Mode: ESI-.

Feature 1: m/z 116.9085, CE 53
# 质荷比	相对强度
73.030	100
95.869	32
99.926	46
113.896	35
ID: Likely inorganic or metal-containing ion. (p = 0.65) The spectrum may be mixed. Elutes at 4.7 min.

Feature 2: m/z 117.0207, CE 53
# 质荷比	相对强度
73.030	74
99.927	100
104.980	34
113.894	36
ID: Likely inorganic or metal-containing ion. (p = 0.65) The spectrum may be mixed. Elutes at 4.8 min.

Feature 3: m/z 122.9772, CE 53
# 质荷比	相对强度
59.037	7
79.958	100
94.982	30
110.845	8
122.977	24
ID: Likely inorganic or metal-containing ion. (p = 0.65). Elutes at 4.8 min.

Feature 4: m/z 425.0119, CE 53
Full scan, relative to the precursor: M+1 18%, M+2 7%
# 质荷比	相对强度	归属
79.958	100
80.966	31	HO3S-
132.046	12	C8H6NO-
212.004	61	C8H6NO4S-
ID: Ion formula probably C16H13N2O8S2-. (p = 0.81). Elutes at 4.8 min.

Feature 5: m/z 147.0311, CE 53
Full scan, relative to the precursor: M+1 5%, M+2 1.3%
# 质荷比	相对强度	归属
57.034	52	C3H5O-
85.030	57	C4H5O2-
87.010	33	C3H3O3-
91.976	35
101.025	32	C4H5O3-
103.041	28	C4H7O3-
129.021	100
147.031	33	C5H7O5- precursor
ID: The ion is C5H7O5-. (p = 0.92). Elutes at 4.8 min.

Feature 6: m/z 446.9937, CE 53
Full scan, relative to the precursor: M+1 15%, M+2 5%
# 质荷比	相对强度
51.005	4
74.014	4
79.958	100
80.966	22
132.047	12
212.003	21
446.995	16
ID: Likely inorganic or metal-containing ion. (p = 0.80). Elutes at 4.8 min.

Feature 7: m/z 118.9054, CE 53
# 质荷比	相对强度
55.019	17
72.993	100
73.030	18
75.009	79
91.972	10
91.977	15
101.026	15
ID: No annotation. The spectrum may be mixed. Elutes at 4.9 min.

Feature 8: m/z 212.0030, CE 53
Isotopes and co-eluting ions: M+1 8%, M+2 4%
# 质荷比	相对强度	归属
79.958	100
80.966	25	HO3S-
92.051	4
120.047	1
131.039	1
132.047	18	C8H6NO-
212.003	33	C8H6NO4S- precursor
ID: [M-H]- of C8H7NO4S; best candidate, uncertain: Indoxyl sulfate, O=S(=O)(O)Oc1c[nH]c2ccccc12. Likely class: Organic sulfuric acids and derivatives. (p = 0.64). Elutes at 4.9 min.
Structure candidates for C8H7NO4S [M-H]-, most likely first: Indoxyl sulfate, O=S(=O)(O)Oc1c[nH]c2ccccc12: 64%; O=S(=O)(O)Oc1ccc2[nH]ccc2c1 (in silico): 3%; other: 33%

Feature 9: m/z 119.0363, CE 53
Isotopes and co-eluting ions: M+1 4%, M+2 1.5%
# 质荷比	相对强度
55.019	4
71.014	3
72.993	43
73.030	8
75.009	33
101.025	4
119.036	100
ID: No confident match or formula. Elutes at 4.9 min.

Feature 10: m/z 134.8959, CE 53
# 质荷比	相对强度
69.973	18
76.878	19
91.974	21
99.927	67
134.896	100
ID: Likely inorganic or metal-containing ion. (p = 0.65). Elutes at 5.0 min.

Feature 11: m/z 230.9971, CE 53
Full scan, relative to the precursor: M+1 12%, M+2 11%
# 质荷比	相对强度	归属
79.055	15	C6H7-
79.958	23
81.978	18
91.976	19
107.052	100	C7H7O-
187.009	26	C7H7O4S-
187.782	17
225.104	18
230.999	20	C8H7O6S- precursor
ID: [M-H]- of C8H8O6S, probably 3-Hydroxyphenylaceitic acid sulfate, O=C(O)Cc1cccc(OS(=O)(=O)O)c1. (p = 0.75). Elutes at 5.0 min.
Structure candidates for C8H8O6S [M-H]-, most likely first: 3-Hydroxyphenylaceitic acid sulfate, O=C(O)Cc1cccc(OS(=O)(=O)O)c1: 75%; other: 25%

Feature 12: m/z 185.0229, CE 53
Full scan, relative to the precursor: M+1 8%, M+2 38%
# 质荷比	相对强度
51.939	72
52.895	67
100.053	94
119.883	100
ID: Likely inorganic or metal-containing ion. (p = 0.65). Elutes at 5.0 min.

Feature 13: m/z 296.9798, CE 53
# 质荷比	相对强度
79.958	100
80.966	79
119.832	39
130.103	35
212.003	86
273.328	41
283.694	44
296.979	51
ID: Likely inorganic or metal-containing ion. (p = 0.80). Elutes at 5.0 min.

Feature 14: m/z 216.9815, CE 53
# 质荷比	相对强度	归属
78.973	13
91.974	20
93.035	100	C6H5O-
115.022	40
137.026	28
207.877	14
ID: Ion formula probably C7H5O6S-. Likely class: Organic sulfuric acids and derivatives. (p = 0.82). Elutes at 5.0 min.

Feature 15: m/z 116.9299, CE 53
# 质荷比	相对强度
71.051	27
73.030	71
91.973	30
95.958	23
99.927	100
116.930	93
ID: Not annotated. The spectrum may be mixed. Elutes at 5.0 min.

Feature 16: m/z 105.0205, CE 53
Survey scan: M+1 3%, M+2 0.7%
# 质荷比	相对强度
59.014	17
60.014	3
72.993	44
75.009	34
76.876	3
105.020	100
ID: Not annotated. Elutes at 5.1 min.

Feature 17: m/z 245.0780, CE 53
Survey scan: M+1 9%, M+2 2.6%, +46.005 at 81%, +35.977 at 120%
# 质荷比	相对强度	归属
58.030	100	C2H4NO-
84.010	29	C3H2NO2-
112.042	49	C5H6NO2-
136.880	26
139.089	26	C7H11N2O-
155.047	35	C6H7N2O3-
185.092	31
ID: Ion formula probably C9H13N2O6-. (p = 0.62). Elutes at 5.1 min.
Structure candidates for C9H14N2O6 [M-H]-, most likely first: 5,6-Dihydrouridine, O=C1CCN(C2OC(CO)C(O)C2O)C(=O)N1: 30%; other: 70%

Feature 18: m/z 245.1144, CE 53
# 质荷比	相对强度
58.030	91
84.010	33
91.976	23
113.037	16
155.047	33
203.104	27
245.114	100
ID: Unknown. The spectrum may be mixed. Elutes at 5.1 min.

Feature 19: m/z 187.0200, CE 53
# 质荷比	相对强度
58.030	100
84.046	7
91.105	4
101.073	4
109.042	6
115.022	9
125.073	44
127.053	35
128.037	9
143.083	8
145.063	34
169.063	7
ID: Not annotated. The spectrum may be mixed. Elutes at 5.1 min.

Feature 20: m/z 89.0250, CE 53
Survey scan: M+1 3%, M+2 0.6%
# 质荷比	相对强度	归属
71.014	3	C3H3O2-
72.993	1	C2HO3-
87.009	2
89.025	100	C3H5O3- precursor
ID: Likely formula C3H6O3 ([M-H]-, ion C3H5O3-). (p = 0.84). Elutes at 5.1 min.
Structure candidates for C3H6O3 [M-H]-, most likely first: Lactic acid, CC(O)C(=O)O: 12%; 1,1-dihydroxypropan-2-one, CC(=O)C(O)O: 8%; Dihydroxyacetone, O=C(CO)CO: 6%; prop-2-ene-1,1,2-triol, C=C(O)C(O)O: 5%; 3,3-dihydroxypropanal, O=CCC(O)O: 4%; other: 65%

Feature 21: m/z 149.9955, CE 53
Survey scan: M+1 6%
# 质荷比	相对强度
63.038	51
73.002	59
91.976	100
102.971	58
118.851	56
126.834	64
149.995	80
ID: Likely inorganic or metal-containing ion. (p = 0.65). Elutes at 5.1 min.

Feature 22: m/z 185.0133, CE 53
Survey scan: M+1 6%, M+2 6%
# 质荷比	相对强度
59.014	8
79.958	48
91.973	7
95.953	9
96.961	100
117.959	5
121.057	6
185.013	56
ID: Likely inorganic or metal-containing ion. (p = 0.80). Elutes at 5.1 min.

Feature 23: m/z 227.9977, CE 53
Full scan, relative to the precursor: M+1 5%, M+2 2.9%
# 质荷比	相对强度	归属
60.985	6
76.055	7
79.958	25
91.973	12
92.051	16	C6H6N-
120.046	19	C7H6NO-
147.034	12
148.042	100	C8H6NO2-
227.998	34	C8H6NO5S- precursor
ID: Likely formula C8H7NO5S ([M-H]-, ion C8H6NO5S-). (p = 0.89). Elutes at 5.2 min.

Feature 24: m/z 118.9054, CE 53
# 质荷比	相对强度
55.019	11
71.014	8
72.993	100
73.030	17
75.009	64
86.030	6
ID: No annotation. The spectrum may be mixed. Elutes at 5.2 min.

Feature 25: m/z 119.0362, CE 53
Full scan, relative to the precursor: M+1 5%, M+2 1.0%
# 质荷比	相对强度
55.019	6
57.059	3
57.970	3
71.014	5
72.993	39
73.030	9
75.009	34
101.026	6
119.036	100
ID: Losses from the precursor: H2O to 101.026. Elutes at 5.3 min.

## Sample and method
Organism: Rattus norvegicus
Mass spectrometer: Thermo Q Exactive Orbitrap
Study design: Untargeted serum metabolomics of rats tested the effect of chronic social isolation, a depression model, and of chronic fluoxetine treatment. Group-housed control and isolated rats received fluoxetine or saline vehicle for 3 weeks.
Dose: 15 mg/kg/day
Health: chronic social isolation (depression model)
Time: 3 weeks treatment
Material: serum
Treatment: fluoxetine
Data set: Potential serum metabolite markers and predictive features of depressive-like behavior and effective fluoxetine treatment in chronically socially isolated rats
